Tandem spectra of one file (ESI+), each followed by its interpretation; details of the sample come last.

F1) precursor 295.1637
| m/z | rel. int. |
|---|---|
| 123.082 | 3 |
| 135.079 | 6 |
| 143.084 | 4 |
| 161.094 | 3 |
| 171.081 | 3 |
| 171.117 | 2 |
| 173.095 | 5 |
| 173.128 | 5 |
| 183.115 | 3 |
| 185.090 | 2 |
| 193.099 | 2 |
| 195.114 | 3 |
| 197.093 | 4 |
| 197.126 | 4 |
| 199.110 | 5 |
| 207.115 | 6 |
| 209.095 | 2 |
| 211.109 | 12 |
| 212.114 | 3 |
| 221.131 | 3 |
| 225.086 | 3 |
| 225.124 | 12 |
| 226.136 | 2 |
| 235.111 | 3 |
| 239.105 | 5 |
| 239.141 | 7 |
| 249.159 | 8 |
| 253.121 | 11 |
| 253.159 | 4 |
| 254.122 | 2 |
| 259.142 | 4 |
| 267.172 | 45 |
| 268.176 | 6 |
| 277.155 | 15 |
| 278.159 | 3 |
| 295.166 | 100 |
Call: Formula candidates: C15H23N2O4+ 0.70. If right, neutral C15H22N2O4, [M+H]+. Assuming C15H23N2O4+: fragment formulas: 277.155 C15H21N2O3+, 267.172 C14H23N2O3+, 259.142 C15H19N2O2+, 249.159 C14H21N2O2+, 239.141 C12H19N2O3+, 239.105 C11H15N2O4+, 225.124 C11H17N2O3+, 225.086 C10H13N2O4+, 207.115 C11H15N2O2+, 197.093 C9H13N2O3+, 195.114 C10H15N2O2+, 185.090 C8H13N2O3+, 173.128 C8H17N2O2+, 173.095 C12H13O+, 171.117 C13H15+, 171.081 C12H11O+, 161.094 C11H13O+, 143.084 C11H11+, 135.079 C9H11O+. Precursor loses CH2O2 to 249.159. RT = 590 s

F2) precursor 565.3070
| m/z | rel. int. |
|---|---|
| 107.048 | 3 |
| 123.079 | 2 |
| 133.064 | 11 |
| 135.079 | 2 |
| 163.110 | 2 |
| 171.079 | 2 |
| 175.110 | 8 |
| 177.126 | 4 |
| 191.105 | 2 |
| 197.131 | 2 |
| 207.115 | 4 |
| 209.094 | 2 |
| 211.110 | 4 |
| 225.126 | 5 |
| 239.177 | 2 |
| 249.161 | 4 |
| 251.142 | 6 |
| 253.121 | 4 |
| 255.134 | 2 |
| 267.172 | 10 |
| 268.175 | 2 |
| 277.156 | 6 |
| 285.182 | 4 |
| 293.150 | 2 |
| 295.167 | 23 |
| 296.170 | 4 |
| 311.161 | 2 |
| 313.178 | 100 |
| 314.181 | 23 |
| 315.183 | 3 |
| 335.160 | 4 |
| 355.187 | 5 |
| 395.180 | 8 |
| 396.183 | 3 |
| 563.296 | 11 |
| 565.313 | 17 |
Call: Formula candidates: C34H46O5P+ 0.14. RT = 591 s

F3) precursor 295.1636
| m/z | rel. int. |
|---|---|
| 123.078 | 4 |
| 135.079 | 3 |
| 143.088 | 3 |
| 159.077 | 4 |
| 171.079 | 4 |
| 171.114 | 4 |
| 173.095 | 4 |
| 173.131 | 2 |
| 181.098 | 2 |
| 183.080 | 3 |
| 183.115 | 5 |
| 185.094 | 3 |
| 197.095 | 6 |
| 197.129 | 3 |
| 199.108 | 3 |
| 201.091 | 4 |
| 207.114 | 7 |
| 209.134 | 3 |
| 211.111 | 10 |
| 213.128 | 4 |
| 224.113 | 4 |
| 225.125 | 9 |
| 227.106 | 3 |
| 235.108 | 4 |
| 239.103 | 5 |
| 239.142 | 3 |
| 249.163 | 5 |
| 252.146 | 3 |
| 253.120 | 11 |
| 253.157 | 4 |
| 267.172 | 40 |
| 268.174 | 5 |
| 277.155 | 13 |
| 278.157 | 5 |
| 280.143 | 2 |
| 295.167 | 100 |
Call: Formula candidates: C15H23N2O4+ 0.59. If right, neutral C15H22N2O4, [M+H]+. Assuming C15H23N2O4+: fragments: 277.155 C15H21N2O3+, 267.172 C14H23N2O3+, 253.120 C12H17N2O4+, 239.103 C11H15N2O4+, 235.108 C12H15N2O3+, 225.125 C11H17N2O3+, 207.114 C11H15N2O2+, 201.091 C13H13O2+, 199.108 C9H15N2O3+, 197.129 C10H17N2O2+, 197.095 C14H13O+, 183.115 C14H15+, 183.080 C13H11O+, 181.098 C9H13N2O2+, 173.131 C13H17+, 173.095 C12H13O+, 171.114 C8H15N2O2+, 171.079 C12H11O+, 159.077 C6H11N2O3+, 135.079 C9H11O+, 123.078 C8H11O+. Precursor loses H2O to 277.155. RT = 591 s

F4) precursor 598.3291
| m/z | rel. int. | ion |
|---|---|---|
| 107.049 | 21 | C7H7O+ |
| 149.095 | 17 | C10H13O+ |
| 159.079 | 4 | C11H11O+ |
| 161.058 | 4 |  |
| 171.115 | 4 | C13H15+ |
| 175.073 | 6 | C11H11O2+ |
| 183.115 | 4 |  |
| 197.131 | 5 | C15H17+ |
| 199.110 | 4 | C14H15O+ |
| 201.091 | 4 | C13H13O2+ |
| 207.116 | 6 | C16H15+ |
| 209.130 | 4 |  |
| 211.111 | 8 | C15H15O+ |
| 225.126 | 11 | C16H17O+ |
| 227.104 | 8 | C15H15O2+ |
| 235.110 | 6 | C17H15O+ |
| 237.125 | 9 | C17H17O+ |
| 239.104 | 7 | C16H15O2+ |
| 239.141 | 4 | C17H19O+ |
| 239.177 | 8 | C18H23+ |
| 249.162 | 18 | C19H21+ |
| 253.120 | 11 | C17H17O2+ |
| 267.172 | 49 | C19H23O+ |
| 268.176 | 9 |  |
| 277.157 | 38 | C20H21O+ |
| 278.160 | 8 |  |
| 295.168 | 100 | C20H23O2+ |
| 296.170 | 22 |  |
| 309.182 | 5 | C21H25O2+ |
| 313.178 | 39 | C20H25O3+ |
| 314.181 | 8 |  |
| 327.193 | 6 | C21H27O3+ |
| 337.177 | 22 | C22H25O3+ |
| 338.180 | 5 |  |
| 355.188 | 25 | C22H27O4+ |
| 356.192 | 5 |  |
Call: Ion formula probably C34H48NO8+. RT = 592 s

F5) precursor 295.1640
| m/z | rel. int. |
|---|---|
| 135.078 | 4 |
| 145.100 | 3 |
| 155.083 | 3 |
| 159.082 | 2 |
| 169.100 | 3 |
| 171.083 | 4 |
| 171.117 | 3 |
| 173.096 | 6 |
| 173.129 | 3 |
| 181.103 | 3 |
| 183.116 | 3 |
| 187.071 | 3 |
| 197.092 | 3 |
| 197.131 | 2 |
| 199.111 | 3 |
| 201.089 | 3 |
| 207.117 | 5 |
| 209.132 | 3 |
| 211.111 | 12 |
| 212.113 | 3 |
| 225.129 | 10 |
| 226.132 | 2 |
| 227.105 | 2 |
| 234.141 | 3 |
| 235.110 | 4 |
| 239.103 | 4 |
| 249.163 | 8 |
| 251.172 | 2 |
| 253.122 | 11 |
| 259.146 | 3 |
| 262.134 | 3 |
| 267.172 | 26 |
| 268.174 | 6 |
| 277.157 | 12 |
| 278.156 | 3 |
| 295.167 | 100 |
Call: Formula candidates: C13H28O5P+ 0.42. Precursor loses C4H8 to 239.103. RT = 593 s

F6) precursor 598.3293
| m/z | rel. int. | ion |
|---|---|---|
| 107.048 | 19 | C7H7O+ |
| 149.094 | 15 | C10H13O+ |
| 159.079 | 5 | C11H11O+ |
| 171.115 | 4 | C13H15+ |
| 173.095 | 4 |  |
| 175.073 | 5 | C11H11O2+ |
| 183.116 | 4 |  |
| 197.131 | 5 | C15H17+ |
| 199.110 | 4 |  |
| 207.115 | 6 | C16H15+ |
| 209.130 | 4 |  |
| 211.110 | 8 | C15H15O+ |
| 221.130 | 4 |  |
| 225.125 | 11 | C16H17O+ |
| 227.105 | 7 | C15H15O2+ |
| 235.110 | 6 | C17H15O+ |
| 237.126 | 9 | C17H17O+ |
| 239.104 | 7 | C16H15O2+ |
| 239.140 | 5 | C17H19O+ |
| 239.177 | 7 | C18H23+ |
| 249.162 | 16 | C19H21+ |
| 253.120 | 12 | C17H17O2+ |
| 267.173 | 47 | C19H23O+ |
| 268.175 | 9 |  |
| 277.157 | 38 | C20H21O+ |
| 278.160 | 8 |  |
| 295.168 | 100 | C20H23O2+ |
| 296.170 | 21 |  |
| 309.183 | 4 | C21H25O2+ |
| 313.178 | 38 | C20H25O3+ |
| 314.181 | 8 |  |
| 327.192 | 6 | C21H27O3+ |
| 337.178 | 22 | C22H25O3+ |
| 338.181 | 5 |  |
| 355.188 | 25 | C22H27O4+ |
| 356.190 | 6 |  |
Call: Ion formula probably C34H48NO8+. RT = 594 s

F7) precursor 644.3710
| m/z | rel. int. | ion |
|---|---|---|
| 145.100 | 2 |  |
| 151.111 | 15 | C10H15O+ |
| 161.095 | 5 | C11H13O+ |
| 175.074 | 3 |  |
| 189.090 | 4 |  |
| 195.115 | 4 |  |
| 201.089 | 3 |  |
| 209.095 | 3 |  |
| 223.110 | 4 | C16H15O+ |
| 225.126 | 2 |  |
| 227.105 | 5 | C15H15O2+ |
| 233.130 | 4 | C18H17+ |
| 237.162 | 5 | C18H21+ |
| 247.147 | 8 | C19H19+ |
| 249.122 | 2 |  |
| 251.105 | 3 |  |
| 251.141 | 6 | C18H19O+ |
| 265.157 | 19 | C19H21O+ |
| 266.160 | 4 |  |
| 267.136 | 2 |  |
| 275.141 | 9 | C20H19O+ |
| 283.167 | 12 | C19H23O2+ |
| 293.152 | 36 | C20H21O2+ |
| 294.155 | 8 |  |
| 311.163 | 100 | C20H23O3+ |
| 312.166 | 19 |  |
| 329.171 | 3 |  |
| 343.188 | 3 |  |
| 353.172 | 5 | C22H25O4+ |
| 371.182 | 3 |  |
| 381.204 | 4 |  |
| 399.214 | 7 | C24H31O5+ |
| 441.225 | 3 |  |
| 461.266 | 3 |  |
| 479.277 | 2 |  |
| 567.330 | 4 | C34H47O7+ loss of C2H7NO2 |
Call: Ion formula probably C36H54NO9+. A better scan would help confirm this. RT = 595 s

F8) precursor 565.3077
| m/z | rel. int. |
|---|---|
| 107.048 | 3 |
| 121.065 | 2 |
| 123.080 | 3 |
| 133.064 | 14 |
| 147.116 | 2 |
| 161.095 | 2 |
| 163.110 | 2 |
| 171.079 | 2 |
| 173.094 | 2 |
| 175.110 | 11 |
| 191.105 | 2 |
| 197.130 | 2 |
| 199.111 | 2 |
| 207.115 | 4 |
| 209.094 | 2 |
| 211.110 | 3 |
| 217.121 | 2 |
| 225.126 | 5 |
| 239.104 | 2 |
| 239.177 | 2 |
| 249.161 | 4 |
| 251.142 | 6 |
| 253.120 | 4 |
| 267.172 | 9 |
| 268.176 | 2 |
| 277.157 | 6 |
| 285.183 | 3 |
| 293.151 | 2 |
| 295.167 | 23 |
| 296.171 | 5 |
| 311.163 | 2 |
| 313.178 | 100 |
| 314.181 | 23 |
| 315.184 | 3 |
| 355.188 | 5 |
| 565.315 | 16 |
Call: Formula candidates: C34H46O5P+ 0.14. RT = 597 s

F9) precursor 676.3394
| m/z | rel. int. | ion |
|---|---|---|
| 105.033 | 4 | C7H5O+ |
| 107.049 | 17 | C7H7O+ |
| 145.100 | 3 |  |
| 149.095 | 31 | C10H13O+ |
| 150.098 | 3 |  |
| 161.095 | 6 | C11H13O+ |
| 171.079 | 3 |  |
| 175.073 | 3 |  |
| 189.089 | 4 | C12H13O2+ |
| 195.115 | 4 |  |
| 201.089 | 3 |  |
| 209.095 | 3 |  |
| 223.110 | 4 | C16H15O+ |
| 227.104 | 4 |  |
| 233.130 | 5 | C18H17+ |
| 237.162 | 5 | C18H21+ |
| 247.146 | 9 | C19H19+ |
| 249.122 | 3 |  |
| 251.104 | 3 |  |
| 251.141 | 7 | C18H19O+ |
| 255.172 | 3 |  |
| 265.157 | 21 | C19H21O+ |
| 266.160 | 4 |  |
| 275.141 | 11 | C20H19O+ |
| 283.167 | 13 | C19H23O2+ |
| 293.152 | 43 | C20H21O2+ |
| 294.155 | 10 |  |
| 311.163 | 100 | C20H23O3+ |
| 312.165 | 21 |  |
| 353.171 | 4 |  |
| 371.183 | 4 |  |
| 415.186 | 3 |  |
| 433.199 | 5 | C27H29O5+ |
| 475.209 | 5 | C29H31O6+ |
| 599.298 | 6 | C37H43O7+ loss of C2H7NO2 |
| 600.301 | 3 |  |
Call: Ion C39H50NO9+, likely [M+NH4]+ of C39H46O9; structure open. Likely class: Prenol lipids. A better scan would help confirm this. RT = 598 s

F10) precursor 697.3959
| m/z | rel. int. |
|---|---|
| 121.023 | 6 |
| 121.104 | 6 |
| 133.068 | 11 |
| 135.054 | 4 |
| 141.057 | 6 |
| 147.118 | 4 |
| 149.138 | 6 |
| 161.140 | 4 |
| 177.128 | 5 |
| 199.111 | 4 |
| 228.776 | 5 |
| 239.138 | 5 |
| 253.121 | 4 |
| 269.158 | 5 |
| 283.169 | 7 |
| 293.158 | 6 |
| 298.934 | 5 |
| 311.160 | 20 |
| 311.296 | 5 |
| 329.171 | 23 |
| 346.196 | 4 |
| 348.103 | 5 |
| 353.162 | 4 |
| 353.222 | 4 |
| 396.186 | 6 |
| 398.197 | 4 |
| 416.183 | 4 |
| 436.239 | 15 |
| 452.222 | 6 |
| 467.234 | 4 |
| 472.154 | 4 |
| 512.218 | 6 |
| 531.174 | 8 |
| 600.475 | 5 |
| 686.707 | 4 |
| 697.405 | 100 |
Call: Small ions: 161.140 C6H17N4O+, 149.138 C5H17N4O+. RT = 599 s

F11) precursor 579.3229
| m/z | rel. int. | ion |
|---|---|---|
| 107.048 | 19 |  |
| 117.089 | 2 |  |
| 133.064 | 8 |  |
| 137.099 | 3 |  |
| 149.094 | 15 |  |
| 173.094 | 2 |  |
| 175.073 | 4 | C9H12NaO2+ |
| 175.112 | 7 | C12H15O+ |
| 185.096 | 2 |  |
| 187.109 | 2 |  |
| 195.114 | 4 |  |
| 197.131 | 3 |  |
| 201.090 | 4 |  |
| 207.114 | 3 |  |
| 223.109 | 3 |  |
| 225.125 | 3 |  |
| 227.104 | 5 |  |
| 247.146 | 4 |  |
| 251.137 | 2 |  |
| 253.119 | 2 |  |
| 265.157 | 7 |  |
| 267.174 | 7 |  |
| 275.140 | 2 |  |
| 277.156 | 3 |  |
| 283.166 | 5 |  |
| 285.181 | 2 |  |
| 293.151 | 21 |  |
| 294.157 | 5 |  |
| 295.166 | 16 |  |
| 311.162 | 18 |  |
| 312.161 | 4 |  |
| 313.178 | 100 |  |
| 341.171 | 2 |  |
| 355.190 | 4 |  |
| 413.226 | 4 |  |
| 565.311 | 3 |  |
Call: Ion formula probably C33H48NaO7+. Another ion of the same compound would help confirm this. RT = 600 s

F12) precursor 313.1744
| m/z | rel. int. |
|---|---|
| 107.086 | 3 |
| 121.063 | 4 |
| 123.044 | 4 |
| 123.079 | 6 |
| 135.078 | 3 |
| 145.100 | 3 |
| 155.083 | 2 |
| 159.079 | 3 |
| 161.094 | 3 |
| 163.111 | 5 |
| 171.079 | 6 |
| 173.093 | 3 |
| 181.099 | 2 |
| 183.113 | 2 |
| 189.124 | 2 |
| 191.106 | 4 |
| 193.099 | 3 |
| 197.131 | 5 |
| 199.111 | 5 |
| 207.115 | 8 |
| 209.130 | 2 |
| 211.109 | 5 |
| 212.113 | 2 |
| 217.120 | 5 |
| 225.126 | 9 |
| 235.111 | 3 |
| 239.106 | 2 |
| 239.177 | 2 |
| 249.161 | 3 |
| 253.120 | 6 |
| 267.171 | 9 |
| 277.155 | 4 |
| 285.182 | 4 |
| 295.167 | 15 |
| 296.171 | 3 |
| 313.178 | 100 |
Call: Formula candidates: C13H30O6P+ 0.15. Precursor loses 2 H2O to 277.155. RT = 601 s

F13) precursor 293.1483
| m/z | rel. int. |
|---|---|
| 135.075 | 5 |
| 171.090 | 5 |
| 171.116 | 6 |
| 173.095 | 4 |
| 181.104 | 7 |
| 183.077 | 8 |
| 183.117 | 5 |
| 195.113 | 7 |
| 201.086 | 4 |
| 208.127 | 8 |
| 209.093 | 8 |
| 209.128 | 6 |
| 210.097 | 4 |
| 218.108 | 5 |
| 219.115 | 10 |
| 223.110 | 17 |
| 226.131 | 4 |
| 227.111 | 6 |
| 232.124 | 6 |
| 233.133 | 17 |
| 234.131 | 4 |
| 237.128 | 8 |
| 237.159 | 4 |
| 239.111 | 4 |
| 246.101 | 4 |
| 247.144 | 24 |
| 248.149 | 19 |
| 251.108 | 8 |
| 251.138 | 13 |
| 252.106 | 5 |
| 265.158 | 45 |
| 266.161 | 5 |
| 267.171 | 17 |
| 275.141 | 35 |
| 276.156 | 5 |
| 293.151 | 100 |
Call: Precursor loses C2H2O to 251.138, CH2O2 to 247.144. RT = 602 s

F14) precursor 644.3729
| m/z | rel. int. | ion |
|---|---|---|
| 145.100 | 2 |  |
| 151.111 | 14 | C10H15O+ |
| 161.095 | 4 | C11H13O+ |
| 175.074 | 3 |  |
| 189.090 | 3 |  |
| 195.116 | 3 |  |
| 201.090 | 3 |  |
| 223.110 | 4 |  |
| 227.105 | 4 | C15H15O2+ |
| 233.130 | 4 | C18H17+ |
| 237.162 | 5 | C18H21+ |
| 247.147 | 7 | C19H19+ |
| 249.123 | 2 |  |
| 251.105 | 3 |  |
| 251.141 | 5 | C18H19O+ |
| 265.158 | 17 | C19H21O+ |
| 266.161 | 4 |  |
| 267.136 | 3 |  |
| 267.171 | 2 |  |
| 275.142 | 10 | C20H19O+ |
| 283.168 | 11 | C19H23O2+ |
| 293.153 | 36 | C20H21O2+ |
| 294.155 | 9 |  |
| 311.164 | 100 | C20H23O3+ |
| 312.166 | 19 |  |
| 313.169 | 2 |  |
| 329.173 | 3 |  |
| 343.188 | 3 |  |
| 353.173 | 4 | C22H25O4+ |
| 371.183 | 3 |  |
| 381.204 | 4 |  |
| 399.215 | 7 | C24H31O5+ |
| 441.225 | 4 |  |
| 461.267 | 3 |  |
| 479.276 | 3 |  |
| 567.330 | 5 | C34H47O7+ loss of C2H7NO2 |
Call: Ion formula probably C36H54NO9+. A better scan would help confirm this. RT = 603 s

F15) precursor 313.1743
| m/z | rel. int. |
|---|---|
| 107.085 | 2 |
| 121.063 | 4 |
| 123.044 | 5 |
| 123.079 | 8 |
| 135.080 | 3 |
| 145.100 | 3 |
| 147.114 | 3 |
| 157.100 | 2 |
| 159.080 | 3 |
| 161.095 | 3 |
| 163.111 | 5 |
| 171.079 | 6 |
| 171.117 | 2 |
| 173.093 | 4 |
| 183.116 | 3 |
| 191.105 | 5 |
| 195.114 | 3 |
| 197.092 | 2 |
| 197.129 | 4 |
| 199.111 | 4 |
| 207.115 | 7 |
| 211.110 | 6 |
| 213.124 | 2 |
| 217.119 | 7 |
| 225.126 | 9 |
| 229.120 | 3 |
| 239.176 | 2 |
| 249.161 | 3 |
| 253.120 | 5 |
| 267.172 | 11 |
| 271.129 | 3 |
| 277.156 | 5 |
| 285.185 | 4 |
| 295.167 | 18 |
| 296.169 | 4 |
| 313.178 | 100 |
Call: Formula candidates: C13H30O6P+ 0.13. Precursor loses C3H6 to 271.129, CH2O2 + H2O to 249.161. RT = 603 s

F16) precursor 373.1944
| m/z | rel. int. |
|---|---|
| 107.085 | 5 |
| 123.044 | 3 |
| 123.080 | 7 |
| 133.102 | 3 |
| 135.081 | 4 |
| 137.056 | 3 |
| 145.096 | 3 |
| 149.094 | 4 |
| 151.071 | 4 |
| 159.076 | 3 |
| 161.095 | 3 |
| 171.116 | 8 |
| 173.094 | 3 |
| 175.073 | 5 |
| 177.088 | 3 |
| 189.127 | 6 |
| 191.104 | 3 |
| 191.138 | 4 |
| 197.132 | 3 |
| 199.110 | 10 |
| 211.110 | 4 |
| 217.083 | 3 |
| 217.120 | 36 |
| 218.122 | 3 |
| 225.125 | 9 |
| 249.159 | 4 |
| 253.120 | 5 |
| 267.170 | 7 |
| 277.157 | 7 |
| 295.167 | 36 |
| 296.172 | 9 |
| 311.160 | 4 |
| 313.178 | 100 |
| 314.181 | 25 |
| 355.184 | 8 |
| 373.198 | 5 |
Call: Formula candidates: C17H29N2O7+ 0.28. RT = 603 s

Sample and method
Species: Euphorbia lathyris
Acquired on: Maxis II q-TOF
Preparation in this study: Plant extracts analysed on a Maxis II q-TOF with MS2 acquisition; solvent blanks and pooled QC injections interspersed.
Material: stem
Data set: Various plant parts
